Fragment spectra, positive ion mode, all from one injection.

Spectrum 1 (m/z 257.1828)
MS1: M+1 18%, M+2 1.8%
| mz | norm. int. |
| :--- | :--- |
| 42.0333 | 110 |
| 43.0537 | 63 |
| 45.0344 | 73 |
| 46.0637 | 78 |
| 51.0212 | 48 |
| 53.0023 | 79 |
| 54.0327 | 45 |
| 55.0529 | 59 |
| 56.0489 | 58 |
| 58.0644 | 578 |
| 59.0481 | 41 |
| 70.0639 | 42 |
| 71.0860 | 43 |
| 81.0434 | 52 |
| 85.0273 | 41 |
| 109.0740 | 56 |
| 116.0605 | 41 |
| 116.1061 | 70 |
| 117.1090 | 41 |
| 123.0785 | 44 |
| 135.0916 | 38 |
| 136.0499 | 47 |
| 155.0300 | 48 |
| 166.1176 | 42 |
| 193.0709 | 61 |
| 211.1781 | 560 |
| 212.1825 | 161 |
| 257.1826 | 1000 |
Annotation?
Ion formula probably C13H25N2O3+. A better scan would help confirm this. Confidence 0.84. Eluted at 6.0 min. CE 20.
Peak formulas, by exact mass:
42.0333: C2H4N+
43.0537: C3H7+
45.0344: C2H5O+
46.0637: C2H8N+
51.0212: C4H3+
53.0023: C3HO+
54.0327: C3H4N+
55.0529: C4H7+
56.0489: C3H6N+
58.0644: C3H8N+
59.0481: C3H7O+
70.0639: C4H8N+
71.0860: C5H11+
81.0434: C4H5N2+
85.0273: C4H5O2+
109.0740: C6H9N2+
116.1061: C6H14NO+
123.0785: C8H11O+
135.0916: C8H11N2+
211.1781: C12H23N2O+ (loss of CH2O2)
257.1826: C13H25N2O3+ precursor

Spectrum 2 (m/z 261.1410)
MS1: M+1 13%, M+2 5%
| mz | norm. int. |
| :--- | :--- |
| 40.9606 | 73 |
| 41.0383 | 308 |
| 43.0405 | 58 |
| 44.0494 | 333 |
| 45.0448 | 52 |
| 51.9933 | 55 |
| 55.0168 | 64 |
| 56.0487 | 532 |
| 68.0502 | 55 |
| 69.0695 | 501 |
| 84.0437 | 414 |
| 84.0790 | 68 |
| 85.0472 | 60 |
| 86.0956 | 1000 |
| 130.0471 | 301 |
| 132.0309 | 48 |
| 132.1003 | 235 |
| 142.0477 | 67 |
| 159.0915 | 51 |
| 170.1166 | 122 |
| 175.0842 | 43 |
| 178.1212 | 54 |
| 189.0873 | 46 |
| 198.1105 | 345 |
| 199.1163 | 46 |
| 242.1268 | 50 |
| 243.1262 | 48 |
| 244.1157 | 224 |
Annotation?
[M+H]+ of C11H20N2O5; probably gamma-Glutamylleucine, CC(C)CC(NC(=O)CCC(N)C(=O)O)C(=O)O or a near isomer. Class: Carboxylic acids and derivatives. A better scan would help confirm this. Confidence 0.81. Eluted at 5.9 min. CE 20.
Peak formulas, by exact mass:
41.0383: C3H5+
44.0494: C2H6N+
55.0168: C3H3O+
56.0487: C3H6N+
68.0502: C4H6N+
69.0695: C5H9+
84.0437: C4H6NO+
84.0790: C5H10N+
86.0956: C5H12N+
132.1003: C6H14NO2+
142.0477: C6H8NO3+
159.0915: C10H11N2+
170.1166: C9H16NO2+ (loss of C2H5NO3)
175.0842: C10H11N2O+ (loss of CH10O4)
189.0873: C7H13N2O4+ (loss of C4H8O)
198.1105: C10H16NO3+ (loss of CH5NO2)
244.1157: C11H18NO5+ (loss of NH3)
Possible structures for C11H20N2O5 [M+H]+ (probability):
0.39 gamma-Glutamylleucine, CC(C)CC(NC(=O)CCC(N)C(=O)O)C(=O)O
0.04 gamma-Glu-Ile, CCC(C)C(NC(=O)CCC(N)C(=O)O)C(=O)O
0.03 CC(C)CC(NC(CCC(N)=O)C(=O)O)C(=O)O
0.54 none of these

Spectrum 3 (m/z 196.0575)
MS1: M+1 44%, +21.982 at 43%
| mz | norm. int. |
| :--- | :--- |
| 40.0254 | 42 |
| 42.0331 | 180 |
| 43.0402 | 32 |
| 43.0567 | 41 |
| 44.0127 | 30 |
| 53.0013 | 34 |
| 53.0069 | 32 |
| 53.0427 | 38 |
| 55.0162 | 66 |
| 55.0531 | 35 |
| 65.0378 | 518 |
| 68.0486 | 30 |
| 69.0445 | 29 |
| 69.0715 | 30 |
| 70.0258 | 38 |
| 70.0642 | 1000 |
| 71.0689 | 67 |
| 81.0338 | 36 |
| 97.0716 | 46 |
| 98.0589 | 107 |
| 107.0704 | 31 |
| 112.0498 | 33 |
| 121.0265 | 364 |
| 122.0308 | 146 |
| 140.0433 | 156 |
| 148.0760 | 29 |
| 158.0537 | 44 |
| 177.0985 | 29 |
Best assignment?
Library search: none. Formula: undetermined. Losses from the precursor: C2H5NO2 to 121.0265. By mass alone: 70.0642 C4H8N+, 55.0162 C3H3O+, 42.0331 C2H4N+. Eluted at 5.9 min. CE 20.

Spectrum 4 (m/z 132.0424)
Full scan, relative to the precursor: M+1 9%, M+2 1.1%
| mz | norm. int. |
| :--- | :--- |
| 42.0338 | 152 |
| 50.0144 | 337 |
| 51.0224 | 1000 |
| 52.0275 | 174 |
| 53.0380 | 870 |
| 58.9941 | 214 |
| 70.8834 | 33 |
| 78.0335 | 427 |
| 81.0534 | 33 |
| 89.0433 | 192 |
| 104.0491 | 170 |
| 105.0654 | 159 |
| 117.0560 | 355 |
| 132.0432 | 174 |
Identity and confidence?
Ion formula probably C8H6NO+. Eluted at 6.0 min. CE 20.

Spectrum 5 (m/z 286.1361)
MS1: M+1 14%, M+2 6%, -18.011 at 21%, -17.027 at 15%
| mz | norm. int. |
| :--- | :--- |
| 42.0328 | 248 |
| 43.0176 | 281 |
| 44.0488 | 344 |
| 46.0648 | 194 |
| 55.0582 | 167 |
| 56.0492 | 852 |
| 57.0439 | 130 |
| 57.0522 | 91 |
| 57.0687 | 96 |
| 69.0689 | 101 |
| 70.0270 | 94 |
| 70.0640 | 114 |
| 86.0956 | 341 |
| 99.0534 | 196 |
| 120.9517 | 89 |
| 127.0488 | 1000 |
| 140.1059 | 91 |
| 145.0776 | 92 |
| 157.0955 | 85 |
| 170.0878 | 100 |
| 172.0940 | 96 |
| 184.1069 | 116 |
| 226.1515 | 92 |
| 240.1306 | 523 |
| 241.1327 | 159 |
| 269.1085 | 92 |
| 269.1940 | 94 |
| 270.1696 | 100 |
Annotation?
Ion formula probably C12H20N3O5+. A better scan would help confirm this. Confidence 0.72. Eluted at 5.9 min. CE 20.
Peak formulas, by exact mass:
42.0328: C2H4N+
43.0176: C2H3O+
44.0488: C2H6N+
46.0648: C2H8N+
56.0492: C3H6N+
57.0439: C2H5N2+
57.0687: C4H9+
69.0689: C5H9+
70.0270: C3H4NO+
70.0640: C4H8N+
86.0956: C5H12N+
99.0534: C4H7N2O+
127.0488: C5H7N2O2+
140.1059: C8H14NO+
157.0955: C7H13N2O2+
172.0940: C8H14NO3+
184.1069: C8H14N3O2+
240.1306: C11H18N3O3+ (loss of CH2O2)

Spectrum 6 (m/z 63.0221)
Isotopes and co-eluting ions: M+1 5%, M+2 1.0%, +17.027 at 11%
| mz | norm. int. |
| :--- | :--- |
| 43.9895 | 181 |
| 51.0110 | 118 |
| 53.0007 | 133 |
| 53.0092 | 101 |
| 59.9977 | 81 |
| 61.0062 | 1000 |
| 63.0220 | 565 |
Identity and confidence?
Ion formula C5H3+; adduct and structure open. Possibly formed in the source. Eluted at 5.9 min. CE 20.

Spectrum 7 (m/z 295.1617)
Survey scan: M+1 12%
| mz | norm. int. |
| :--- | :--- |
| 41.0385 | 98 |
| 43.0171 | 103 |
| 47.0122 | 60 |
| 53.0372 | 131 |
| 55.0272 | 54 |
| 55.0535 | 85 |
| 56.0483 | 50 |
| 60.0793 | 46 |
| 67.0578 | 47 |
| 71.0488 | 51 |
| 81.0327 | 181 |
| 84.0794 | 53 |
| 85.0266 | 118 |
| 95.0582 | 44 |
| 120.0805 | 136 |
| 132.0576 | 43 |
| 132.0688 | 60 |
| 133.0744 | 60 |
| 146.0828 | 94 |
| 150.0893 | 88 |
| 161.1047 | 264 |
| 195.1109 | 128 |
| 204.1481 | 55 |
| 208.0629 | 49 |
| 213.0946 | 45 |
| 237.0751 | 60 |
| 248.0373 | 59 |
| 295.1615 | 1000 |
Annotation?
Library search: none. Candidate ion formulas, none certain: C15H23N2O4+ (score 0.67, explains 92%). The first would be C15H22N2O4 as [M+H]+. Assuming C15H23N2O4+: main product ions: 195.1109 C10H15N2O2+, 161.1047 C10H13N2+, 150.0893 C9H12NO+, 133.0744 C8H9N2+, 120.0805 C8H10N+, 95.0582 C5H7N2+, 85.0266 C4H5O2+, 84.0794 C5H10N+, 81.0327 C5H5O+, 71.0488 C4H7O+, 60.0793 C3H10N+, 56.0483 C3H6N+, 55.0535 C4H7+, 55.0272 C2H3N2+, 53.0372 C4H5+, 47.0122 CH3O2+, 43.0171 C2H3O+, 41.0385 C3H5+. Eluted at 6.0 min. CE 20.

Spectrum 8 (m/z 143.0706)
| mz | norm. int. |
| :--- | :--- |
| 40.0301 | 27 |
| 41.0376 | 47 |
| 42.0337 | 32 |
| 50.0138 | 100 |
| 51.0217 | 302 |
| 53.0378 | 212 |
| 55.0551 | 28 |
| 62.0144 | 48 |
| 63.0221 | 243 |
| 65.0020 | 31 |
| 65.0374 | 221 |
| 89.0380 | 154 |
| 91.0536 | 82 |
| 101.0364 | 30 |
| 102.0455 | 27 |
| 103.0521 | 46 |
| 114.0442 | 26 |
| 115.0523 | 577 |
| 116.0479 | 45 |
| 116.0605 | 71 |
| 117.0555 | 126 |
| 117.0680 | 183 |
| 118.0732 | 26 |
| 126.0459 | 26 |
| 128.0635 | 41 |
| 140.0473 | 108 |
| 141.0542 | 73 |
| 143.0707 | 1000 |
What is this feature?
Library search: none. Formula: undetermined. Losses from the precursor: HCN to 116.0605. By mass alone: 41.0376 C3H5+. Eluted at 5.9 min. CE 20.

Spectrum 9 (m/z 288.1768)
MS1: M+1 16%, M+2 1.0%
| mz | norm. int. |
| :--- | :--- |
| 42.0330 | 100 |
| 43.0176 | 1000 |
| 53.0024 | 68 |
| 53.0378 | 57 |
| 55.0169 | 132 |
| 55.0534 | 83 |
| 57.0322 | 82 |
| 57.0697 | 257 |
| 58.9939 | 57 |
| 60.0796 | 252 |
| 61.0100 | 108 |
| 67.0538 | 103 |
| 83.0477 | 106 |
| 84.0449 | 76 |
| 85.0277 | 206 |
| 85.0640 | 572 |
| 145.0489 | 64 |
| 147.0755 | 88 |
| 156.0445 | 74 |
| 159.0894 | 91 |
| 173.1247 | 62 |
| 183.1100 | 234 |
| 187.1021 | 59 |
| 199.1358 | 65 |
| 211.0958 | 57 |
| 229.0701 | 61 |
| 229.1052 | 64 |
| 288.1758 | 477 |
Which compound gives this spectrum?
Ion formula probably C14H26NO5+. A better scan would help confirm this. Confidence 0.73. Eluted at 5.9 min. CE 20.
Peak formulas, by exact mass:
42.0330: C2H4N+
43.0176: C2H3O+
53.0024: C3HO+
53.0378: C4H5+
55.0169: C3H3O+
55.0534: C4H7+
57.0322: C3H5O+
57.0697: C4H9+
60.0796: C3H10N+
67.0538: C5H7+
83.0477: C5H7O+
84.0449: C4H6NO+
85.0277: C4H5O2+
85.0640: C5H9O+
145.0489: C6H9O4+
211.0958: C11H15O4+ (loss of C3H11NO)
229.1052: C11H17O5+ (loss of C3H9N)
288.1758: C14H26NO5+ precursor

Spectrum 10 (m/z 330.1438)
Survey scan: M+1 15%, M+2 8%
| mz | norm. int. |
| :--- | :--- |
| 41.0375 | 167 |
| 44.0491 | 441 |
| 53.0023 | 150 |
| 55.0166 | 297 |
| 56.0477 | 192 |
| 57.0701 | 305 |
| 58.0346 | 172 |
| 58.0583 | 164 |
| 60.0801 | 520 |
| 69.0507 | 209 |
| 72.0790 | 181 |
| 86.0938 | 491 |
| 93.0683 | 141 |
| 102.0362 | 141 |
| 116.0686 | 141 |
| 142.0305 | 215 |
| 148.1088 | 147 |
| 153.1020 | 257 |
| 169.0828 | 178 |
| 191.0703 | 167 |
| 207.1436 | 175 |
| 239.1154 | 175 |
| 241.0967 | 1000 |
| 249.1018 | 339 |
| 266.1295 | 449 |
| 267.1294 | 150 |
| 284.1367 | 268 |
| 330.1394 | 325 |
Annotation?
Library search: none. Formula: undetermined. Losses from the precursor: CH2O2 to 284.1367, CH2O2 + H2O to 266.1295. By mass alone: 116.0686 C5H10NO2+, 72.0790 C4H10N+, 60.0801 C3H10N+, 57.0701 C4H9+, 56.0477 C3H6N+, 55.0166 C3H3O+, 44.0491 C2H6N+, 41.0375 C3H5+. Eluted at 5.9 min. CE 20.

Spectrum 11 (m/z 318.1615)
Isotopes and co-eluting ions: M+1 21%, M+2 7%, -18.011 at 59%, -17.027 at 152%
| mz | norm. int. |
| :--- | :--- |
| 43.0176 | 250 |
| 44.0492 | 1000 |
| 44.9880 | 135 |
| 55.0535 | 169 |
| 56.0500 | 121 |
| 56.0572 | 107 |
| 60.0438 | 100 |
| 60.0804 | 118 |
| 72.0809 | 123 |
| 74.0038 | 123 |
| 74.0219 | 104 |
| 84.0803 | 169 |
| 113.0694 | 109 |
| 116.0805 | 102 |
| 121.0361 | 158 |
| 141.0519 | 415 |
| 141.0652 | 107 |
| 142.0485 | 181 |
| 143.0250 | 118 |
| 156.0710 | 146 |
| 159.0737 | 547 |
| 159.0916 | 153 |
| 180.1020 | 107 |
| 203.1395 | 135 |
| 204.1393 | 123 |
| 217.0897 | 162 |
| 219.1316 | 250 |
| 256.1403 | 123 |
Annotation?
Ion formula probably C13H24N3O6+. Another ion of the same compound would help confirm this. Confidence 0.55. Eluted at 6.0 min. CE 20.
Peak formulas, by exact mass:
43.0176: C2H3O+
44.0492: C2H6N+
55.0535: C4H7+
56.0500: C3H6N+
60.0438: C2H6NO+
60.0804: C3H10N+
72.0809: C4H10N+
74.0219: C2H4NO2+
84.0803: C5H10N+
113.0694: C5H9N2O+
116.0805: C4H10N3O+
141.0652: C6H9N2O2+
142.0485: C6H8NO3+
159.0737: C6H11N2O3+
159.0916: C10H11N2+
180.1020: C10H14NO2+
203.1395: C9H19N2O3+
219.1316: C9H19N2O4+ (loss of C4H5NO2)

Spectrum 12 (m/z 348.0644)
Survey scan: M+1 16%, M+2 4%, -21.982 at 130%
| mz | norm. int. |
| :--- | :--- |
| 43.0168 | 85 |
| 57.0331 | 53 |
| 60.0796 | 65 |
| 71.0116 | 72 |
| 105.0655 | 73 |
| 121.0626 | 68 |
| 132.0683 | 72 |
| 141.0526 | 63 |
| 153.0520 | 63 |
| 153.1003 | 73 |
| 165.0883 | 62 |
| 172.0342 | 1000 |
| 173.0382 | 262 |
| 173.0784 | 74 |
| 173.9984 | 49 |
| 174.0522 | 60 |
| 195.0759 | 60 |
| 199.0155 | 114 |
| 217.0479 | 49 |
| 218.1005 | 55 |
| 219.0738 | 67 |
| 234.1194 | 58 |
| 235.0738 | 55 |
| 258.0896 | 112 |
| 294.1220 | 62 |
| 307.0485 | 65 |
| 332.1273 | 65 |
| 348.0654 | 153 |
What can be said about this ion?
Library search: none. Formula: undetermined. Losses from the precursor: C6H8O6 to 172.0342. By mass alone: 71.0116 C3H3O2+, 60.0796 C3H10N+, 57.0331 C3H5O+, 43.0168 C2H3O+. Eluted at 6.0 min. CE 20.

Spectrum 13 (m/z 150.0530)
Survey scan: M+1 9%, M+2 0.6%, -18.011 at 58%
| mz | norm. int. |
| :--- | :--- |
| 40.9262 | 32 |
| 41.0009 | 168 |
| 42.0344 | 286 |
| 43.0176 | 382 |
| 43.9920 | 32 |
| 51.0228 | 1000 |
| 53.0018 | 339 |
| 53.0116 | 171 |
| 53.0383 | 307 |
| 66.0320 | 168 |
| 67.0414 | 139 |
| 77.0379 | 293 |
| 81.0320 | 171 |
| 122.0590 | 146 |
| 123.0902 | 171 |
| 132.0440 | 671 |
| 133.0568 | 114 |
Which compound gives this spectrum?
Ion formula probably C8H8NO2+. A better scan would help confirm this. Confidence 0.77. Eluted at 6.0 min. CE 20.
Peak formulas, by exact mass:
41.0009: C2HO+
42.0344: C2H4N+
43.0176: C2H3O+
51.0228: C4H3+ (loss of C4H5NO2)
53.0018: C3HO+ (loss of C5H7NO)
53.0383: C4H5+ (loss of C4H3NO2)
66.0320: C4H4N+ (loss of C4H4O2)
77.0379: C6H5+ (loss of C2H3NO2)
81.0320: C5H5O+ (loss of C3H3NO)
122.0590: C7H8NO+ (loss of CO)
132.0440: C8H6NO+ (loss of H2O)

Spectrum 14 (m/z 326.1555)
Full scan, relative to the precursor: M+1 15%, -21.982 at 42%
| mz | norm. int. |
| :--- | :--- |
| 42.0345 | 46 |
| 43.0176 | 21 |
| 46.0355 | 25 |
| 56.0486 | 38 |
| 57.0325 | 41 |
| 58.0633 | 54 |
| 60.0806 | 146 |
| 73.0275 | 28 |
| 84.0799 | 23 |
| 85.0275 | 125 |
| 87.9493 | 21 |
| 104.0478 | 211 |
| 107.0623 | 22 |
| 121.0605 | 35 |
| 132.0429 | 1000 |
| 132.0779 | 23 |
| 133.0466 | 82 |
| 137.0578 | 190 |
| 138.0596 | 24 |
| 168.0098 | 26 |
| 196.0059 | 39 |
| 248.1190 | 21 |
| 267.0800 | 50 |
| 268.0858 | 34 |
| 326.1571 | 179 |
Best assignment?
Ion formula probably C14H25NNaO6+. Another ion of the same compound would help confirm this. Confidence 0.83. Eluted at 5.9 min. CE 20.
Peak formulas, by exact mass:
42.0345: C2H4N+
57.0325: C3H5O+
58.0633: C3H8N+
60.0806: C3H10N+
267.0800: C11H16NaO6+ (loss of C3H9N)
326.1571: C14H25NNaO6+ precursor

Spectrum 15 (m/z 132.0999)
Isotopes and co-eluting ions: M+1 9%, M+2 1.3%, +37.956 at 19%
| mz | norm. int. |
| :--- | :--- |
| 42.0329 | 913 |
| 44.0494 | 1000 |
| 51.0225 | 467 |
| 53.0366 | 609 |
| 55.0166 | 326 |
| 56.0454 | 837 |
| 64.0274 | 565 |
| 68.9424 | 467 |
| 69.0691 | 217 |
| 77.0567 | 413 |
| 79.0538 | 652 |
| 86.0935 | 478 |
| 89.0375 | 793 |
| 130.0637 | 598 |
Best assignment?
Ion formula probably C6H14NO2+. Confidence 0.79. Eluted at 5.9 min. CE 20.
Peak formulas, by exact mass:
42.0329: C2H4N+ (loss of C4H10O2)
44.0494: C2H6N+ (loss of C4H8O2)
51.0225: C4H3+ (loss of C2H11NO2)
53.0366: C4H5+ (loss of C2H9NO2)
55.0166: C3H3O+ (loss of C3H11NO)
69.0691: C5H9+ (loss of CH5NO2)
79.0538: C6H7+ (loss of 2 H2O + NH3)

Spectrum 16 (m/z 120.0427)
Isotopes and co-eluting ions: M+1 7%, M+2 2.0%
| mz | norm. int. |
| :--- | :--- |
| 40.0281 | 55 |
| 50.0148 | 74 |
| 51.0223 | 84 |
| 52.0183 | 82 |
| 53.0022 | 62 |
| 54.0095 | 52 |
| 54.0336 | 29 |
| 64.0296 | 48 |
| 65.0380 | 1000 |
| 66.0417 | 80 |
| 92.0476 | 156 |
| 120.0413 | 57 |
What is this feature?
C7H6NO+; most likely C7H5NO as [M+H]+. No structure assigned. Confidence 0.86. Eluted at 6.0 min. CE 20.
Peak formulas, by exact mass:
51.0223: C4H3+ (loss of C3H3NO)
52.0183: C3H2N+ (loss of C4H4O)
53.0022: C3HO+ (loss of C4H5N)
65.0380: C5H5+ (loss of C2HNO)
92.0476: C6H6N+ (loss of CO)
Possible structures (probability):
0.09 Benzisoxazole, c1ccc2oncc2c1 as [M+H]+
0.09 Benzoxazole, c1ccc2ocnc2c1 as [M+H]+
0.06 Anthranil, c1ccc2nocc2c1 as [M+H]+
0.03 2-Aminobenzoic acid, Nc1ccccc1C(=O)O as [M+H-H2O]+
0.73 none of these

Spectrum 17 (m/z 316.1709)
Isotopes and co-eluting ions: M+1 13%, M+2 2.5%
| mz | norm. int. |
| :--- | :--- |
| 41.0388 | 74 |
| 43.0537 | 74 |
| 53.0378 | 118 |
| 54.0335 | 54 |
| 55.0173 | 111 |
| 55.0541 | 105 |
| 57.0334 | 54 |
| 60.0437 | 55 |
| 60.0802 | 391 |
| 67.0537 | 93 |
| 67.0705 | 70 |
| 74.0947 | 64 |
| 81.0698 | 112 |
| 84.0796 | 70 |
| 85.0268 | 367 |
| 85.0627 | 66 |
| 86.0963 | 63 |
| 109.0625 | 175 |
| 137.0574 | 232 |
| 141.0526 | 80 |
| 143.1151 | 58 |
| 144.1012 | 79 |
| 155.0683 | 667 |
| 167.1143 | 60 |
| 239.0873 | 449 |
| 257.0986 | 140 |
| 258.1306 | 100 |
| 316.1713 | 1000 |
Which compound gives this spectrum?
Ion formula probably C15H26NO6+. Class: Fatty Acyls. Confidence 0.60. Eluted at 5.9 min. CE 20.
Peak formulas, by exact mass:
41.0388: C3H5+
43.0537: C3H7+
53.0378: C4H5+
54.0335: C3H4N+
55.0173: C3H3O+
55.0541: C4H7+
57.0334: C3H5O+
60.0437: C2H6NO+
60.0802: C3H10N+
67.0537: C5H7+
74.0947: C4H12N+
81.0698: C6H9+
84.0796: C5H10N+
85.0268: C4H5O2+
85.0627: C5H9O+
86.0963: C5H12N+
109.0625: C7H9O+
137.0574: C8H9O2+
141.0526: C7H9O3+
144.1012: C7H14NO2+
155.0683: C8H11O3+
239.0873: C12H15O5+ (loss of C3H11NO)
257.0986: C12H17O6+ (loss of C3H9N)
258.1306: C12H20NO5+ (loss of C3H6O)
316.1713: C15H26NO6+ precursor

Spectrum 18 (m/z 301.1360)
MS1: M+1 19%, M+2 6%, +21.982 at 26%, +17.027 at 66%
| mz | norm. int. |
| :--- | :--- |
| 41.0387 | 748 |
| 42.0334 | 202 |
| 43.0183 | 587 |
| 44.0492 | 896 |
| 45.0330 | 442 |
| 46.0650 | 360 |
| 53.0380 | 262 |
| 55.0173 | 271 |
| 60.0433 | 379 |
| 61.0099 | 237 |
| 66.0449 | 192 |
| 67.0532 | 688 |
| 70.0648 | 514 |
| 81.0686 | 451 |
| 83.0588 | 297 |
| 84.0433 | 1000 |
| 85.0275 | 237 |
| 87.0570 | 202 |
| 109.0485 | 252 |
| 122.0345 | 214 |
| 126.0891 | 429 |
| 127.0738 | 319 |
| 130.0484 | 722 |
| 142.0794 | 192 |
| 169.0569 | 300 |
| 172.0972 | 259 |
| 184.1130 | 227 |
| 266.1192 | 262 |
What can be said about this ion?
Ion formula probably C13H21N2O6+. A better scan would help confirm this. Confidence 0.71. Eluted at 6.0 min. CE 20.
Peak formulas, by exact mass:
41.0387: C3H5+
42.0334: C2H4N+
43.0183: C2H3O+
44.0492: C2H6N+
45.0330: C2H5O+
46.0650: C2H8N+
53.0380: C4H5+
55.0173: C3H3O+
60.0433: C2H6NO+
67.0532: C5H7+
70.0648: C4H8N+
81.0686: C6H9+
83.0588: C4H7N2+
84.0433: C4H6NO+
85.0275: C4H5O2+
109.0485: C3H9O4+
126.0891: C7H12NO+
127.0738: C7H11O2+
130.0484: C5H8NO3+
172.0972: C8H14NO3+

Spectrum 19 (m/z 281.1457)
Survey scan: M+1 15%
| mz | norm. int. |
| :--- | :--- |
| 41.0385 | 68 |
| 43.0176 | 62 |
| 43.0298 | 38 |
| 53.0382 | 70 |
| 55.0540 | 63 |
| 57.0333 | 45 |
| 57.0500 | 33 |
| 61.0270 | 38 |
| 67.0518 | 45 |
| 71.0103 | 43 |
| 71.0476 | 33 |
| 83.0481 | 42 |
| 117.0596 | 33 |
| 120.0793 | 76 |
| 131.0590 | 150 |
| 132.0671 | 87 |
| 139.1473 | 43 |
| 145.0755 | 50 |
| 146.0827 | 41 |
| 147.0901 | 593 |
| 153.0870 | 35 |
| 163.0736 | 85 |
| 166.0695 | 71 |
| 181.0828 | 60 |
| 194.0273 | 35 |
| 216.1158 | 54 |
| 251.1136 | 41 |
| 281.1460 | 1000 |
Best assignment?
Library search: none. Candidate ion formulas, none certain: C14H21N2O4+ (score 0.41, explains 87%). By mass alone: 139.1473 C10H19+, 61.0270 C2H5O2+, 57.0333 C3H5O+, 55.0540 C4H7+, 43.0176 C2H3O+, 41.0385 C3H5+. Eluted at 5.8 min. CE 20.

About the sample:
Sample origin: Homo sapiens
Acquired on: Bruker TIMS tof MS
This injection: material: urine; extract: FASP filtrate; factor: Metabolite peak Area; chromatography: Reversed phase; Bruker Intensity Solo 1.8 C18-2 (2.1 × 100 mm 1.8 μm 90 Å)
Data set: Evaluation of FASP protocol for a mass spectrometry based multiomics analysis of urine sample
